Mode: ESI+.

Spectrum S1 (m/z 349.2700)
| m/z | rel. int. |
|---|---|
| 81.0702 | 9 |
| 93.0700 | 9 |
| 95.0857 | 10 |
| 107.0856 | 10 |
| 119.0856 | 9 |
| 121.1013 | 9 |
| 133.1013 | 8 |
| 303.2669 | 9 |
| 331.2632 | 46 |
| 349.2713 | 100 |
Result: Low-mass fragments fit 133.1013 C10H13+, 121.1013 C9H13+, 119.0856 C9H11+, 107.0856 C8H11+, 95.0857 C7H11+, 93.0700 C7H9+, 81.0702 C6H9+. Retention 10.1 min.

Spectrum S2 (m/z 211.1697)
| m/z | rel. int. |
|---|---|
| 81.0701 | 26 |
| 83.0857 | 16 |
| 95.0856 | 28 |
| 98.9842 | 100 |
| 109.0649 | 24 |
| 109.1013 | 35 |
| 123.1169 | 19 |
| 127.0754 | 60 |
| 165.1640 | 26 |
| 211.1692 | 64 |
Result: Ion C13H23O2+, likely [M+H]+ of C13H22O2; structure open. Confidence 0.94. Retention 10.2 min.
Annotated peaks: 81.0701 = C6H9+ loss of C7H14O2; 83.0857 = C6H11+ loss of C7H12O2; 95.0856 = C7H11+ loss of C6H12O2; 109.0649 = C7H9O+ loss of C6H14O; 109.1013 = C8H13+ loss of C5H10O2; 123.1169 = C9H15+ loss of C4H8O2; 127.0754 = C7H11O2+ loss of C6H12; 165.1640 = C12H21+ loss of CH2O2; 211.1692 = C13H23O2+ precursor

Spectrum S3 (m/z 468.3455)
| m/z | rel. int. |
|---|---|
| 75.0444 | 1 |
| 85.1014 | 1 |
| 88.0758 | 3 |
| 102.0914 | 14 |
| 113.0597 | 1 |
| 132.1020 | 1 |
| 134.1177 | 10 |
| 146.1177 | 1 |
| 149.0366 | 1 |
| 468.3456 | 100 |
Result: Ion formula probably C23H51NO6P+. Confidence 0.63. Retention 10.2 min.
Annotated peaks: 75.0444 = C3H7O2+; 85.1014 = C6H13+; 88.0758 = C4H10NO+; 102.0914 = C5H12NO+; 113.0597 = C6H9O2+; 132.1020 = C6H14NO2+; 134.1177 = C6H16NO2+; 146.1177 = C7H16NO2+; 149.0366 = C5H10O3P+; 468.3456 = C23H51NO6P+ precursor

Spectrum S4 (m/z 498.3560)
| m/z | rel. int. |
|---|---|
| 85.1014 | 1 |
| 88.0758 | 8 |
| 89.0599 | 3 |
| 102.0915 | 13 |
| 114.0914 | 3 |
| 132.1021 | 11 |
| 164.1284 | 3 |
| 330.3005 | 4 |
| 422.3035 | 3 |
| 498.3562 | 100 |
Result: Low-mass fragments fit 164.1284 C7H18NO3+, 132.1021 C6H14NO2+, 114.0914 C6H12NO+, 102.0915 C5H12NO+, 89.0599 C4H9O2+, 88.0758 C4H10NO+, 85.1014 C6H13+. Possible markers: 89.0599 (polyethylene glycol unit). Candidate ion formulas, none certain: C24H53NO7P+ 0.21. Retention 10.3 min.

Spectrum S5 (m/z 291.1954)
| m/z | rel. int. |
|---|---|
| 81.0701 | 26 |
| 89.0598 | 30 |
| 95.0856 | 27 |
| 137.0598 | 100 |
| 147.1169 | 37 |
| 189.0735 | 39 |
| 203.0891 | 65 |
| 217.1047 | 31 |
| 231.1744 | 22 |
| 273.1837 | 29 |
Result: Ion formula probably C18H27O3+. Confidence 0.84. Retention 10.3 min.
Annotated peaks: 81.0701 = C6H9+; 95.0856 = C7H11+ loss of C11H16O3; 137.0598 = C8H9O2+ loss of C10H18O; 147.1169 = C11H15+ loss of C7H12O3; 231.1744 = C16H23O+ loss of C2H4O2

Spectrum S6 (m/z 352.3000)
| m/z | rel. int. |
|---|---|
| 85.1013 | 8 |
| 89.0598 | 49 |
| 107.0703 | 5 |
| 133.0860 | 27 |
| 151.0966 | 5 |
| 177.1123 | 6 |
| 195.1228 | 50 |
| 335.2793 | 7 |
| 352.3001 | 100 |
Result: Ion formula probably C25H38N+. May be an in-source fragment. Some main peaks are unassigned, so the spectrum may be mixed. Retention 10.3 min.

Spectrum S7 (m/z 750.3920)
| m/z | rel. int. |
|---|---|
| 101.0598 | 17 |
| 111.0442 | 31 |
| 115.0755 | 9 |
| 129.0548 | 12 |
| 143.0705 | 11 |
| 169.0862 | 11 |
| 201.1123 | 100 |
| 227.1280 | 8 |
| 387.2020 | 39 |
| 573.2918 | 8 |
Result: Ion C35H60NO16+, likely [M+NH4]+ of C35H56O16; structure open. Class: Carboxylic acids and derivatives. Confidence 0.87. Retention 10.3 min.
Annotated peaks: 101.0598 = C5H9O2+; 111.0442 = C6H7O2+; 115.0755 = C6H11O2+; 129.0548 = C6H9O3+; 143.0705 = C7H11O3+; 169.0862 = C9H13O3+; 201.1123 = C10H17O4+; 227.1280 = C12H19O4+; 387.2020 = C19H31O8+; 573.2918 = C28H45O12+ loss of C7H15NO4

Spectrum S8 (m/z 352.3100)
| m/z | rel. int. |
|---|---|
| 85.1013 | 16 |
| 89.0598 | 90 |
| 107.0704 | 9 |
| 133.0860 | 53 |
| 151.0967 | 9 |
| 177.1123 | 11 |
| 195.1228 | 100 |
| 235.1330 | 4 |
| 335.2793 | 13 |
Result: Low-mass fragments fit 151.0967 C6H15O4+, 133.0860 C6H13O3+, 107.0704 C4H11O3+, 89.0598 C4H9O2+, 85.1013 C6H13+. Possible markers: 133.0860 (polyethylene glycol unit), 89.0598 (polyethylene glycol unit). Retention 10.3 min.

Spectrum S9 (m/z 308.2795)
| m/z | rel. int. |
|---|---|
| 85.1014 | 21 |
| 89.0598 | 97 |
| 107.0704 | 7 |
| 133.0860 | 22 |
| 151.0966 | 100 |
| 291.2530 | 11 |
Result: [M+NH4]+ of C16H34O4; a weak lead is 2-[2-(2-decoxyethoxy)ethoxy]ethanol, CCCCCCCCCCOCCOCCOCCO or something close to it. Class: Organooxygen compounds. Confidence 0.56. Retention 10.3 min.
Candidates for C16H34O4 [M+NH4]+, with the chance of each: 2-[2-(2-decoxyethoxy)ethoxy]ethanol, CCCCCCCCCCOCCOCCOCCO: 56%; 2-[2-[2-(8-methylnonoxy)ethoxy]ethoxy]ethanol, CC(C)CCCCCCCOCCOCCOCCO: 11%; not listed: 33%
Annotated peaks: 85.1014 = C6H13+; 107.0704 = C4H11O3+; 151.0966 = C6H15O4+ loss of C10H23N; 291.2530 = C16H35O4+ loss of NH3

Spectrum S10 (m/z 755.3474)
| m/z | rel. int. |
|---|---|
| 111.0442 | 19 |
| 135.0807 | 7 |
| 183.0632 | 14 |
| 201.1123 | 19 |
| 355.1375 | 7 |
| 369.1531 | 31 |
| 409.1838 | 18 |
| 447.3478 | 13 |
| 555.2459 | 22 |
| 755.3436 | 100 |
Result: Ion C35H56NaO16+, likely [M+Na]+ of C35H56O16; structure open. Confidence 0.86. Retention 10.3 min.
Annotated peaks: 111.0442 = C6H7O2+; 135.0807 = C9H11O+; 183.0632 = C7H12NaO4+; 201.1123 = C10H17O4+; 355.1375 = C15H24NaO8+; 369.1531 = C16H26NaO8+; 409.1838 = C19H30NaO8+; 447.3478 = C28H47O4+; 555.2459 = C27H39O12+; 755.3436 = C35H56NaO16+ precursor

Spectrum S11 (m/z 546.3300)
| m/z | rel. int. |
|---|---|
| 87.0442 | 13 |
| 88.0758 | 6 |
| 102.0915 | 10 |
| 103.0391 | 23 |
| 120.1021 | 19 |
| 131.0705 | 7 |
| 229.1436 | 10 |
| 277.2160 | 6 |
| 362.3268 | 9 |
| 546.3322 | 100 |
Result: Low-mass fragments fit 131.0705 C6H11O3+, 120.1021 C5H14NO2+, 103.0391 C4H7O3+, 102.0915 C5H12NO+, 88.0758 C4H10NO+, 87.0442 C4H7O2+. Retention 10.4 min.

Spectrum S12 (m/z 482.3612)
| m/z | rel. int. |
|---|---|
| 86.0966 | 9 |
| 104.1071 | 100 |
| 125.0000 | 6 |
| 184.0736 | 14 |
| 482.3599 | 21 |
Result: Likely the lipid LPC O-16:0 (C24H52NO6P, [M+H]+). Confidence 0.84. Retention 10.4 min.
Annotated peaks: 86.0966 = C5H12N+; 104.1071 = C5H14NO+; 125.0000 = C2H6O4P+; 184.0736 = C5H15NO4P+; 482.3599 = C24H53NO6P+ precursor

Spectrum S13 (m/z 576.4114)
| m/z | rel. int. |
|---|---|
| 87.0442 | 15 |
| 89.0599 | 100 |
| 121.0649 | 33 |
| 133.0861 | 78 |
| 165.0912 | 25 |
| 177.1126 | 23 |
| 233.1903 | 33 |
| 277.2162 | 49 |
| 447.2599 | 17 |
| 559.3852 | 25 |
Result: Tentatively Anapoe-X-114, CC(C)(C)CC(C)(C)c1ccc(OCCOCCOCCOCCOCCOCCOCCOCCO)cc1 (C30H54O9, [M+NH4]+). Confidence 0.53. Retention 10.4 min.
Candidates for C30H54O9 [M+NH4]+, with the chance of each: Anapoe-X-114, CC(C)(C)CC(C)(C)c1ccc(OCCOCCOCCOCCOCCOCCOCCOCCO)cc1: 53%; CCCCCCCCc1ccc(OCCOCCOCCOCCOCCOCCOCCOCCO)cc1: 11%; not listed: 36%
Annotated peaks: 87.0442 = C4H7O2+; 89.0599 = C4H9O2+; 121.0649 = C8H9O+; 133.0861 = C6H13O3+; 165.0912 = C10H13O2+; 177.1126 = C8H17O4+; 233.1903 = C16H25O+; 277.2162 = C18H29O2+; 447.2599 = C22H39O9+ loss of C8H19N; 559.3852 = C30H55O9+ loss of NH3

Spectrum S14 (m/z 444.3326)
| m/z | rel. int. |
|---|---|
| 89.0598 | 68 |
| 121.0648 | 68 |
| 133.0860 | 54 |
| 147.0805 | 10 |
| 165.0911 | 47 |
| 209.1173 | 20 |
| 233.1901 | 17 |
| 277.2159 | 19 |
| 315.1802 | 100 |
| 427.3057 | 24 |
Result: [M+NH4]+ of C24H42O6, probably CC(C)(C)CC(C)(C)c1ccc(OCCOCCOCCOCCOCCO)cc1. Class: Benzene and substituted derivatives. Confidence 0.77. Retention 10.4 min.
Candidates for C24H42O6 [M+NH4]+, with the chance of each: CC(C)(C)CC(C)(C)c1ccc(OCCOCCOCCOCCOCCO)cc1: 77%; not listed: 23%
Annotated peaks: 121.0648 = C8H9O+; 147.0805 = C10H11O+; 165.0911 = C10H13O2+; 209.1173 = C12H17O3+; 233.1901 = C16H25O+ from *CCOc1ccc(C(C)(C)CC(C)(C)C)cc1; 315.1802 = C16H27O6+ from *c1ccc(OCCOCCOCCOCCOCCO)cc1; 427.3057 = C24H43O6+ loss of NH3

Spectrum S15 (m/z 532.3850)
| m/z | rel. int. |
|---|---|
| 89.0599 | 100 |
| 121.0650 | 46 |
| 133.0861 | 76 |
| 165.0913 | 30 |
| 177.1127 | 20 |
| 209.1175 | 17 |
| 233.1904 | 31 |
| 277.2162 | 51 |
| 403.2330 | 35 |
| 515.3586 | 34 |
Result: [M+NH4]+ of C28H50O8, probably CC(C)(C)CC(C)(C)c1ccc(OCCOCCOCCOCCOCCOCCOCCO)cc1. Class: Benzene and substituted derivatives. Confidence 0.76. Retention 10.4 min.
Candidates for C28H50O8 [M+NH4]+, with the chance of each: CC(C)(C)CC(C)(C)c1ccc(OCCOCCOCCOCCOCCOCCOCCO)cc1: 76%; not listed: 24%
Annotated peaks: 121.0650 = C8H9O+; 165.0913 = C10H13O2+; 209.1175 = C12H17O3+; 233.1904 = C16H25O+ from *CCOc1ccc(C(C)(C)CC(C)(C)C)cc1; 277.2162 = C18H29O2+ from *CCOCCOc1ccc(C(C)(C)CC(C)(C)C)cc1; 403.2330 = C20H35O8+ from *c1ccc(OCCOCCOCCOCCOCCOCCOCCO)cc1; 515.3586 = C28H51O8+ loss of NH3

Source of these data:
Source given for the study: environmental samples
Instrument: Q Exactive
Study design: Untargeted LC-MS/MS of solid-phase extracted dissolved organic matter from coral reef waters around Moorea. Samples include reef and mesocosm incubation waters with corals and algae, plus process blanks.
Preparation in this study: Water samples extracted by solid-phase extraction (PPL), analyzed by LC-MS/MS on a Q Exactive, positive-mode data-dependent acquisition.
Extract: solid-phase extraction (PPL)
Material: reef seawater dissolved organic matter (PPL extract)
Setting: coral reef, Moorea
Data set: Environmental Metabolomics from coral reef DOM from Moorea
